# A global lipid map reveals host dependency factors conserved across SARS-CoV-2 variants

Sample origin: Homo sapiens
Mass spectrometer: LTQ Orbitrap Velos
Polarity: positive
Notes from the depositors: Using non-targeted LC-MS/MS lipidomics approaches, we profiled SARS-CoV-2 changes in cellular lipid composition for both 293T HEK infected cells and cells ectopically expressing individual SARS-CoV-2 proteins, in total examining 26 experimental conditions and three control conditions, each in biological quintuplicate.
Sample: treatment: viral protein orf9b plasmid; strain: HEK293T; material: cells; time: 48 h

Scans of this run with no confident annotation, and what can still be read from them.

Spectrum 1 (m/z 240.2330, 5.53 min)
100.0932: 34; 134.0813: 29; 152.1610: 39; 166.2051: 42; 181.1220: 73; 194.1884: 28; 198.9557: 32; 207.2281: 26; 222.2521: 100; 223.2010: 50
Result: Ion formula probably C15H30NO+. A better scan would help confirm this. Some main peaks are unassigned, so the spectrum may be mixed.

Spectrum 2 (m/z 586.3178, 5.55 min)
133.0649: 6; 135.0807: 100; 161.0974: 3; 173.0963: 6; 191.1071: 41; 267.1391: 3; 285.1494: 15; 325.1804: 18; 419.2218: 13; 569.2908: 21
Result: Tentatively CC(C)(c1ccc(O)cc1)c1ccc(OCC(O)COc2ccc(C(C)(C)c3ccc(OCC4CO4)cc3)cc2)cc1 (C36H40O6, [M+NH4]+). Likely class: Benzene and substituted derivatives. Confidence 0.57.
Ranked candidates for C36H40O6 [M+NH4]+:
57% CC(C)(c1ccc(O)cc1)c1ccc(OCC(O)COc2ccc(C(C)(C)c3ccc(OCC4CO4)cc3)cc2)cc1
12% CC1(C)c2ccc(cc2)OCC(O)COc2ccc(cc2)C(C)(C)c2ccc(cc2)OCC(O)COc2ccc1cc2
31% not listed
Fragment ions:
133.0649 C9H9O+
135.0807 C9H11O+
173.0963 C12H13O+
191.1071 C12H15O2+
285.1494 C18H21O3+
325.1804 C21H25O3+
419.2218 C27H31O4+
569.2908 C36H41O6+

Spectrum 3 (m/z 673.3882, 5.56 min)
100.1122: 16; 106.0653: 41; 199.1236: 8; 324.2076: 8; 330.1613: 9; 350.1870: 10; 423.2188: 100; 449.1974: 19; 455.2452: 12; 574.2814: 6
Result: Small ions: 106.0653 C7H8N+, 100.1122 C6H14N+. No formula scored well. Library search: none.

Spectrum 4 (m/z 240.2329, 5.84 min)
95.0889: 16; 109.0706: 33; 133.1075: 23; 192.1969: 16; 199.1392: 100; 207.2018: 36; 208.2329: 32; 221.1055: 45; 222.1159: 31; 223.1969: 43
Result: Ion formula probably C15H30NO+. A better scan would help confirm this. Some main peaks are unassigned, so the spectrum may be mixed.

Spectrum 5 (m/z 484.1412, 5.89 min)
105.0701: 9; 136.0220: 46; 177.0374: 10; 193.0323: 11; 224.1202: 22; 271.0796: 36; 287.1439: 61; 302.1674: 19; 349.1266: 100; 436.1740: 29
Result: Small ions: 105.0701 C8H9+. Ranked ion formulas (unconfirmed): C23H27NNaO7S+, score 0.48. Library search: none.

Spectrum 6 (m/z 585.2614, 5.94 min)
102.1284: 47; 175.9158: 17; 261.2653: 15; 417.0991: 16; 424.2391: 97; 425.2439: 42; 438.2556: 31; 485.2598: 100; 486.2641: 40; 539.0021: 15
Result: Small ions: 102.1284 C6H16N+. No formula scored well. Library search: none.

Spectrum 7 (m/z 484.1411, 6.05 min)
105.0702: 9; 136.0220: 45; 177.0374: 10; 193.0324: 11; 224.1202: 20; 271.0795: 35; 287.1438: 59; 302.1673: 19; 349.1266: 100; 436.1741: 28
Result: Ranked ion formulas (unconfirmed): C23H27NNaO7S+, score 0.51. Top candidate: [M+Na]+ of C23H27NO7S. If C23H27NNaO7S+: assigned ions: 436.1741 C23H27NNaO6+, 136.0220 C7H6NS+, 105.0702 C8H9+. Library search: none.

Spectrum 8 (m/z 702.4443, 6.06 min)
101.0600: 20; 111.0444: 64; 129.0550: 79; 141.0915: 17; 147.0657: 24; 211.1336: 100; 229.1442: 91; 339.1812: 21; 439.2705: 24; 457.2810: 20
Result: Ion C36H64NO12+, likely [M+NH4]+ of C36H60O12; structure open. Confidence 0.77.
Fragment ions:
101.0600 C5H9O2+
111.0444 C6H7O2+
129.0550 C6H9O3+
141.0915 C8H13O2+
147.0657 C6H11O4+
211.1336 C12H19O3+
229.1442 C12H21O4+
339.1812 C18H27O6+
439.2705 C24H39O7+
457.2810 C24H41O8+

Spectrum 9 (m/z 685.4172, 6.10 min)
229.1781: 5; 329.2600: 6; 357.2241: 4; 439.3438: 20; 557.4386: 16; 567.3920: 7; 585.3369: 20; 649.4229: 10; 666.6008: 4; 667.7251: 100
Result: Ion formula probably C36H61O12+. A better scan would help confirm this. Some main peaks are unassigned, so the spectrum may be mixed.

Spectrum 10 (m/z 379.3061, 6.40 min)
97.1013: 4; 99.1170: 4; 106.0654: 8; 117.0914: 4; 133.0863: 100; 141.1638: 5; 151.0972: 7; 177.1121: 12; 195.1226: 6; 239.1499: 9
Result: [M+H]+ of C20H42O6; a weak lead is 2-[2-[2-[2-(2-decoxyethoxy)ethoxy]ethoxy]ethoxy]ethanol, CCCCCCCCCCOCCOCCOCCOCCOCCO or something close to it. Likely class: Organooxygen compounds. Confidence 0.57.
Ranked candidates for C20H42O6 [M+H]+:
57% 2-[2-[2-[2-(2-decoxyethoxy)ethoxy]ethoxy]ethoxy]ethanol, CCCCCCCCCCOCCOCCOCCOCCOCCO
3% CCCCCCC(C)CCOCCOCCOCCOCCOCCO
3% CCCCCC(C)CCCOCCOCCOCCOCCOCCO
37% not listed
Fragment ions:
133.0863 C6H13O3+
141.1638 C10H21+
151.0972 C6H15O4+
177.1121 C8H17O4+
195.1226 C8H19O5+
239.1499 C10H23O6+

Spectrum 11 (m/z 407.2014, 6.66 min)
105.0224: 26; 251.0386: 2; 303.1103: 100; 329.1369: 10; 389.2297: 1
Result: The ion is C29H27O2+. A better scan would help confirm this. Some main peaks are unassigned, so the spectrum may be mixed.

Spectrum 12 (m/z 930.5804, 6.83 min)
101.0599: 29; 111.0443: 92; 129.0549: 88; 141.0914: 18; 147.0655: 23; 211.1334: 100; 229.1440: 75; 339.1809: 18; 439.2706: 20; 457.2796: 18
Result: Ion C48H84NO16+, likely [M+NH4]+ of C48H80O16; structure open. Confidence 0.75.
Fragment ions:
101.0599 C5H9O2+
111.0443 C6H7O2+
129.0549 C6H9O3+
141.0914 C8H13O2+
147.0655 C6H11O4+
211.1334 C12H19O3+
229.1440 C12H21O4+
339.1809 C18H27O6+
439.2706 C24H39O7+
457.2796 C24H41O8+

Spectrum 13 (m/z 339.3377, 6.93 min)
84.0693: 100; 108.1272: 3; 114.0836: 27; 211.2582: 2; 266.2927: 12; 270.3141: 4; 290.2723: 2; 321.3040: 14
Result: Ion formula probably C21H43N2O+. A better scan would help confirm this. Confidence 0.88.

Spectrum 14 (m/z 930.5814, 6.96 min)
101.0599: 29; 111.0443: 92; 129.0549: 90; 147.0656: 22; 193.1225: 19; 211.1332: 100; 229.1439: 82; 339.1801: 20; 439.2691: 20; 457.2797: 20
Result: Ion C48H84NO16+, likely [M+NH4]+ of C48H80O16; structure open. Confidence 0.75.
Fragment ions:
101.0599 C5H9O2+
111.0443 C6H7O2+
129.0549 C6H9O3+
147.0656 C6H11O4+
193.1225 C12H17O2+
211.1332 C12H19O3+
229.1439 C12H21O4+
339.1801 C18H27O6+
439.2691 C24H39O7+
457.2797 C24H41O8+

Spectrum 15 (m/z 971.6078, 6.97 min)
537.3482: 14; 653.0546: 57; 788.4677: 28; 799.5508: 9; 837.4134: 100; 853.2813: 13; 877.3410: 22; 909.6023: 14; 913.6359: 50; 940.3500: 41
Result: Ion formula probably C50H87N2O16+. Another ion of the same compound would help confirm this. Some main peaks are unassigned, so the spectrum may be mixed.

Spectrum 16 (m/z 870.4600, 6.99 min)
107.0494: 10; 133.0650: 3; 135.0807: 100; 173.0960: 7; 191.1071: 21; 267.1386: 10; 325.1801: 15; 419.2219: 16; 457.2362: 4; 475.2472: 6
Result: Ion C54H64NO9+, likely [M+NH4]+ of C54H60O9; structure open. Confidence 0.83.
Ranked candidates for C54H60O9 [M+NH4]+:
20% CC(C)(c1ccc(O)cc1)c1ccc(OCC(O)COc2ccc(C(C)(C)c3ccc(OCC(O)COc4ccc(C(C)(C)c5ccc(OCC6CO6)cc5)cc4)cc3)cc2)cc1 (in silico)
4% CC1(C)c2ccc(cc2)OCC(O)COc2ccc(cc2)C(C)(C)c2ccc(cc2)OCC(O)COc2ccc(cc2)C(C)(C)c2ccc(cc2)OCC(O)COc2ccc1cc2
76% not listed
Fragment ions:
107.0494 C7H7O+
135.0807 C9H11O+
173.0960 C12H13O+
191.1071 C12H15O2+
267.1386 C18H19O2+
325.1801 C21H25O3+
419.2219 C27H31O4+

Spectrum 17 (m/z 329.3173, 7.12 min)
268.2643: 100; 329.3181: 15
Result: The ion is C19H41N2O2+. A better scan would help confirm this. Confidence 0.93.
Ranked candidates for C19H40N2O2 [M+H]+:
23% N,N-dimethyl-3-(tetradecanoylamino)propan-1-amine oxide, CCCCCCCCCCCCCC(=O)NCCC[N+](C)(C)[O-]
3% N-[2-(2-hydroxyethylamino)ethyl]pentadecanamide, CCCCCCCCCCCCCCC(=O)NCCNCCO
74% not listed
Fragment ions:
268.2643 C17H34NO+
329.3181 precursor

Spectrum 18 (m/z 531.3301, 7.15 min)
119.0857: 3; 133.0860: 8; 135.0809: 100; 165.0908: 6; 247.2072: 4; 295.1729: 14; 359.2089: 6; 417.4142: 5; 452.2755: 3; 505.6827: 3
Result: Small ions: 135.0809 C9H11O+, 133.0860 C6H13O3+. No formula scored well. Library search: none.

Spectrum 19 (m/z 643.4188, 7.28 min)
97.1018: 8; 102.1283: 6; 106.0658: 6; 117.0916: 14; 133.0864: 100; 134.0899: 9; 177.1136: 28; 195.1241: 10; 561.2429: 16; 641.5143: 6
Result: Small ions: 133.0864 C6H13O3+, 117.0916 C6H13O2+, 106.0658 C7H8N+, 102.1283 C6H16N+, 97.1018 C7H13+. Often a marker: 133.0864 (polyethylene glycol unit); isomers are possible. No formula scored well. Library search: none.

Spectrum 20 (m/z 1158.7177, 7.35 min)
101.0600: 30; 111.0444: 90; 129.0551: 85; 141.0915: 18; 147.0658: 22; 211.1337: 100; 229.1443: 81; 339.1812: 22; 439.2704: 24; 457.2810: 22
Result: Ion formula probably C60H104NO20+. Confidence 0.59.
Fragment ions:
101.0600 C5H9O2+
111.0444 C6H7O2+
129.0551 C6H9O3+
141.0915 C8H13O2+
147.0658 C6H11O4+
211.1337 C12H19O3+
229.1443 C12H21O4+
339.1812 C18H27O6+
439.2704 C24H39O7+
457.2810 C24H41O8+

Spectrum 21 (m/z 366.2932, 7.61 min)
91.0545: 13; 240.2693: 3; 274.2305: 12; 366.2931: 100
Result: Ion C23H41ClN+, likely [M]+ of C23H41ClN; structure open. Likely class: Benzene and substituted derivatives. Confidence 0.86.
Ranked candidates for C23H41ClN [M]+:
11% CCCCCCCCCCCCCC(Cl)[N+](C)(C)Cc1ccccc1 (in silico)
4% CCCCCCCCCCCCC(Cl)C[N+](C)(C)Cc1ccccc1 (in silico)
85% not listed
Fragment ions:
91.0545 C7H7+
240.2693 C16H34N+
274.2305 C16H33ClN+
366.2931 precursor

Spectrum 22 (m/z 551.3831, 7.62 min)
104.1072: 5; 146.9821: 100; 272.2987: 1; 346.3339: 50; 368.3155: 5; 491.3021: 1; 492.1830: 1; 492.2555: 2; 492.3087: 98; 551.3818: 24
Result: Ion formula probably C32H52N2NaO4+. Another ion of the same compound would help confirm this. Confidence 0.64.
Fragment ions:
104.1072 C5H14NO+
492.3087 C29H43NNaO4+
551.3818 precursor

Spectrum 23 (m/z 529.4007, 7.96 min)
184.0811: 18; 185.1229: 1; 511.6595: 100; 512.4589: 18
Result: Ion formula probably C32H53N2O4+. A better scan would help confirm this. Some main peaks are unassigned, so the spectrum may be mixed.

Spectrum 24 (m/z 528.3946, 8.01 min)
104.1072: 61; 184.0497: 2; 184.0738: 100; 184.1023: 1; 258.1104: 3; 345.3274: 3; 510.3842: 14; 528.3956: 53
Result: Precursor loses H2O to 510.3842. Small ions: 104.1072 C5H14NO+. Often a marker: 104.1072 (choline); isomers are possible. No formula scored well. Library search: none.

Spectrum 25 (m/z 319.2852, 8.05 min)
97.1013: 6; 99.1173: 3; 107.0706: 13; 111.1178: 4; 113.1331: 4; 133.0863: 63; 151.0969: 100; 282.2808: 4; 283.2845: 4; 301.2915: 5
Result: Ion C18H39O4+, likely [M+H]+ of C18H38O4; structure open. Likely class: Organooxygen compounds. Confidence 0.97.
Ranked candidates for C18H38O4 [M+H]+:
30% Triethylene Glycol Monododecyl Ether, CCCCCCCCCCCCOCCOCCOCCO
70% not listed
Fragment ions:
97.1013 C7H13+
107.0706 C4H11O3+
151.0969 C6H15O4+

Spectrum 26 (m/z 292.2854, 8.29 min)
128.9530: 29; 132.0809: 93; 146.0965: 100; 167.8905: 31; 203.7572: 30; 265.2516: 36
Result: Ion formula probably C16H38NO3+. Another ion of the same compound would help confirm this.

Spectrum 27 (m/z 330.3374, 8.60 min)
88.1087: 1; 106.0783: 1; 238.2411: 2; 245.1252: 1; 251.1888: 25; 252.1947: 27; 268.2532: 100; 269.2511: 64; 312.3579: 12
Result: The ion is C20H44NO2+. A better scan would help confirm this. Some main peaks are unassigned, so the spectrum may be mixed.

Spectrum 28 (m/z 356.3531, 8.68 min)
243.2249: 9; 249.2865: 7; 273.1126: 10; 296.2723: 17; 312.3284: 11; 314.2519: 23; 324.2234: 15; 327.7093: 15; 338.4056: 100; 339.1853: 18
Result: Ion formula probably C22H46NO2+. Some main peaks are unassigned, so the spectrum may be mixed.

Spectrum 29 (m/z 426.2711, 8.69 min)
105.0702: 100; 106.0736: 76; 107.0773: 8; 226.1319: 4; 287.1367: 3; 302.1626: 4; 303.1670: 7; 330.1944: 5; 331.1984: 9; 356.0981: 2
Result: Small ions: 105.0702 C8H9+. No formula scored well. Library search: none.

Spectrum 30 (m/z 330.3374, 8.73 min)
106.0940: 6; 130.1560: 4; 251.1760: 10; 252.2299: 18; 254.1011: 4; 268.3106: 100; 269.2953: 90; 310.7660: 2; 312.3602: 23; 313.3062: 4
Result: Ion formula probably C20H44NO2+. Some main peaks are unassigned, so the spectrum may be mixed.
